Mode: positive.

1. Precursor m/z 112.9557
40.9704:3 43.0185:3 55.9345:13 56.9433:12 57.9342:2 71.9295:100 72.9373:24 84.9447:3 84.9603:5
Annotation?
Reads as inorganic or metal-containing ion. Confidence 0.80.

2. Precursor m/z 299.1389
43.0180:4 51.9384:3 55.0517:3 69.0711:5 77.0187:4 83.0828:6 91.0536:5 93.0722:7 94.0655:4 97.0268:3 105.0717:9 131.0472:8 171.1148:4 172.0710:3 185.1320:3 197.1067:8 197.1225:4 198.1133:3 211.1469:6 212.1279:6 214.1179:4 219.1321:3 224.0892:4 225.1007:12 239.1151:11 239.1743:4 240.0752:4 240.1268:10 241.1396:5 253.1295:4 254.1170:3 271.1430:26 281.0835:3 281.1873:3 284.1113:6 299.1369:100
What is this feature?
Best ion formula, uncertain: C17H19N2O3+.

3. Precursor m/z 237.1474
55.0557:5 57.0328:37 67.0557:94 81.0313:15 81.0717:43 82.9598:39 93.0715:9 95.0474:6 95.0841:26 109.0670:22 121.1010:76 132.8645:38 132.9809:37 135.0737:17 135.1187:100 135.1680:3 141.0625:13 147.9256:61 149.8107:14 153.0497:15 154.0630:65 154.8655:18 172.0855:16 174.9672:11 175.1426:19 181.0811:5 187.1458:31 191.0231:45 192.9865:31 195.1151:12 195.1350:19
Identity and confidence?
Fragments with one fitting formula: 121.1010 C9H13+, 57.0328 C3H5O+. Formula: undetermined. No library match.

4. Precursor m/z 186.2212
40.9710:8 41.0398:25 43.0563:2 55.0534:5[C4H7+] 57.0704:29[C4H9+] 68.9427:4 70.0751:3 74.0962:25[C4H12N+] 84.9599:6 86.0951:7 92.9226:2 93.0706:2 96.0438:1 97.1009:2 112.8952:2 113.9678:1 125.8689:7 128.1425:8[C8H18N+] 130.1591:44[C8H20N+] 138.9795:14 140.9105:5 186.2210:100[C12H28N+ precursor]
Which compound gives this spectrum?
Best ion formula, uncertain: C12H28N+. This spectrum alone may not be enough to confirm it. Confidence 0.84.

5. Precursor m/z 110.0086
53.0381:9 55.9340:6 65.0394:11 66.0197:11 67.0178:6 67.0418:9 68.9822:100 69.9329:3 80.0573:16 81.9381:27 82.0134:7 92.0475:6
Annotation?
Reads as inorganic or metal-containing ion. Confidence 0.80.

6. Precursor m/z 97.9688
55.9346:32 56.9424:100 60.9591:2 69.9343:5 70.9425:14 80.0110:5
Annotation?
Reads as inorganic or metal-containing ion. Confidence 0.80.

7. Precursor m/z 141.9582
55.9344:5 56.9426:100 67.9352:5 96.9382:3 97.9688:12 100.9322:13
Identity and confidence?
Reads as inorganic or metal-containing ion. Confidence 0.80.

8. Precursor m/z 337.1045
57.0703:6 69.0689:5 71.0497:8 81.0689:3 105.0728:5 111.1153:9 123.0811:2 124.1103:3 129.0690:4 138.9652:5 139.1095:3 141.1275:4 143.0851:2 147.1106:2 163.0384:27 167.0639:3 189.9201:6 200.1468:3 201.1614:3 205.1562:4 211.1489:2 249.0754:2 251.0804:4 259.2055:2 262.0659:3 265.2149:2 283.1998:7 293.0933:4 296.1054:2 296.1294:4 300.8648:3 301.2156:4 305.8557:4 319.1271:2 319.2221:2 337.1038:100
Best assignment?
Best ion formula, uncertain: C18H18NaO5+.

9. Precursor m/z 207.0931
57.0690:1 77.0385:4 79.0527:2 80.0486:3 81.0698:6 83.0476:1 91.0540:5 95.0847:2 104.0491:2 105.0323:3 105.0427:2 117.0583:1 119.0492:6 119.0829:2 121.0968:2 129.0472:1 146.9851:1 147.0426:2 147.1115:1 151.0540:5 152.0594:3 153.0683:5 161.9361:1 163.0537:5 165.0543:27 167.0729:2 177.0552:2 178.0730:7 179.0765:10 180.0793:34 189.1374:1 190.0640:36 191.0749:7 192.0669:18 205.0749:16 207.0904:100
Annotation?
Fragments with one fitting formula: 104.0491 C7H6N+, 95.0847 C7H11+, 91.0540 C7H7+, 81.0698 C6H9+, 80.0486 C5H6N+, 77.0385 C6H5+. Formula: undetermined. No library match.

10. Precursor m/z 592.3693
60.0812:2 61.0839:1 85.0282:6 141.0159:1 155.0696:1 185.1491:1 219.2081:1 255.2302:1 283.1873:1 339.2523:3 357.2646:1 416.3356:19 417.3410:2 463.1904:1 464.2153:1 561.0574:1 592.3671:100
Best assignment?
Mass differences fit C6H8O6 to 416.3356. Fragments with one fitting formula: 85.0282 C4H5O2+, 60.0812 C3H10N+. Formula: undetermined. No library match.

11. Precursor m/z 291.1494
53.0395:4 55.0549:19[C4H7+] 56.0264:4 72.9377:4 80.0490:5[C5H6N+] 115.0541:4[C9H7+] 122.0818:4 139.0628:5 152.0626:4 153.0699:5[C12H9+] 156.8894:4 165.0683:11 166.0662:5 167.0791:3 179.0840:6 180.0807:21[C13H10N+] 181.0623:7 191.0708:4 192.0797:99[C14H10N+] 193.0885:28[C14H11N+•] 194.0963:52[C14H12N+] 195.0794:3 207.0909:11[C14H11N2+] 208.0748:97[C14H10NO+] 208.1954:3 209.0784:7 209.1074:19[C14H13N2+] 210.0850:4 210.1044:3 230.1106:3 231.0990:3 235.0861:53[C15H11N2O+] 249.1346:4 261.0997:3 273.1333:3 291.1485:100[C19H19N2O+ precursor]
Annotation?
Best ion formula, uncertain: C19H19N2O+. Confidence 0.59.

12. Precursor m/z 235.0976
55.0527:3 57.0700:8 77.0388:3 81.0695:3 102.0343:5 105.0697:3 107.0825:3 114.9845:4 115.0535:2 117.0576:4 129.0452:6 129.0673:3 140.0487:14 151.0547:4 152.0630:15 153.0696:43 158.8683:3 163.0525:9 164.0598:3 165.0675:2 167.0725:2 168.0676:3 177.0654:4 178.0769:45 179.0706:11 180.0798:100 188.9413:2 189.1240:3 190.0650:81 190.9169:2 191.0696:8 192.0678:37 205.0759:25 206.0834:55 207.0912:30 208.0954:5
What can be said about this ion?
Ion C14H11N4+, likely [M+H]+ of C14H10N4; structure open.

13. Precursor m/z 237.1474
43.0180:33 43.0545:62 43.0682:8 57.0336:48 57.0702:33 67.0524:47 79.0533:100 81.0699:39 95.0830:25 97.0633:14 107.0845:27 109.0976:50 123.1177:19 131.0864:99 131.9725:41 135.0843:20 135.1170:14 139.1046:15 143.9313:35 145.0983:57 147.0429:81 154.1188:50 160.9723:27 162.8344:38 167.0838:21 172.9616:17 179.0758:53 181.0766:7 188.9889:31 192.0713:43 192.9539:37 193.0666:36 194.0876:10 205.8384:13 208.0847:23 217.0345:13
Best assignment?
Fragments with one fitting formula: 135.1170 C10H15+, 81.0699 C6H9+, 57.0702 C4H9+, 57.0336 C3H5O+, 43.0545 C3H7+, 43.0180 C2H3O+. Formula: undetermined. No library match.

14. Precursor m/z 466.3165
58.9601:5 76.0397:56[C2H6NO2+] 133.1022:6 147.1163:5[C11H15+] 158.0809:6[C7H12NO3+] 159.1147:7 161.1297:8 169.0983:4 173.1305:7 185.1294:4 207.0888:4 211.1468:9[C16H19+] 213.1649:5 217.1584:7[C15H21O+] 227.1402:5 235.1510:5 237.1612:8 249.1400:4 254.2018:5 264.1572:5 269.1854:4 309.2574:4[C23H33+] 319.2412:23[C24H31+] 320.2437:4 337.2503:49[C24H33O+] 338.2510:8 355.2611:34[C24H35O2+] 356.2672:7 373.2741:4[C24H37O3+] 393.0852:6 400.2816:6 412.2831:92[C26H38NO3+] 430.2941:100[C26H40NO4+] 431.2968:12 448.3045:6[C26H42NO5+] 449.3043:4
Identity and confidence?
Tentatively glycohyocholic acid, CC(CCC(=O)NCC(=O)O)C1CCC2C3C(O)C(O)C4CC(O)CCC4(C)C3CCC12C (C26H43NO6, [M+H]+). Likely class: Steroids and steroid derivatives. Confidence 0.65.
Chance of each structure for C26H43NO6 [M+H]+: 0.65 glycohyocholic acid, CC(CCC(=O)NCC(=O)O)C1CCC2C3C(O)C(O)C4CC(O)CCC4(C)C3CCC12C; 0.35 something else

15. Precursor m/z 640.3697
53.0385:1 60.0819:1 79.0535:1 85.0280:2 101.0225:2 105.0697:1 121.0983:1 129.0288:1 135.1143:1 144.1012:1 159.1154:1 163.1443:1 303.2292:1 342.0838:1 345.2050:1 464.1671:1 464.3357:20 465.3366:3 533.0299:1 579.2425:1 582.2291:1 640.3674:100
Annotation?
Mass differences fit C6H8O6 to 464.3357. Fragments with one fitting formula: 101.0225 C4H5O3+, 85.0280 C4H5O2+. Formula: undetermined. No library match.

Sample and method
Organism or sample type: Homo sapiens
Acquired on: 6545 Q-TOF LC/MS
Study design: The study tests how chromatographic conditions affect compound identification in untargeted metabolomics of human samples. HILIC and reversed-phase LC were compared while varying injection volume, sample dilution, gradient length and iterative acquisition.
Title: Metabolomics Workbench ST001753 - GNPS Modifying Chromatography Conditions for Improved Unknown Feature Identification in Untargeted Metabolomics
